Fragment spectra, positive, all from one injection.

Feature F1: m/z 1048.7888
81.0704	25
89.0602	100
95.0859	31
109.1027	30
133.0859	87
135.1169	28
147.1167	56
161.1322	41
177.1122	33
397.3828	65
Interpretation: By mass alone: 161.1322 C12H17+, 147.1167 C11H15+, 135.1169 C10H15+, 133.0859 C6H13O3+, 95.0859 C7H11+, 89.0602 C4H9O2+, 81.0704 C6H9+. Eluted at 459 s.

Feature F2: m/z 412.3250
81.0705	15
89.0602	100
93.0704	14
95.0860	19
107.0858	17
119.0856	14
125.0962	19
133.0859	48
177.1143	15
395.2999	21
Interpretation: Precursor loses NH3 to 395.2999. By mass alone: 133.0859 C6H13O3+, 119.0856 C9H11+, 107.0858 C8H11+, 95.0860 C7H11+, 93.0704 C7H9+, 89.0602 C4H9O2+, 81.0705 C6H9+. Eluted at 290 s.

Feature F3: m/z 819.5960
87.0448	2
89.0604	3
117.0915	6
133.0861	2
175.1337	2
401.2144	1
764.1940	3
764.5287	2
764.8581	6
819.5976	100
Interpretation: By mass alone: 133.0861 C6H13O3+, 117.0915 C6H13O2+, 89.0604 C4H9O2+. Eluted at 442 s.

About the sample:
Listed for the study as a whole: Homo sapiens, environmental samples
MS platform: Orbitrap (Q-Exactive)
Study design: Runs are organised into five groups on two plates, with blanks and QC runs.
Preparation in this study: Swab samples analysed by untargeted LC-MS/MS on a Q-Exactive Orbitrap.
This injection: material: swab
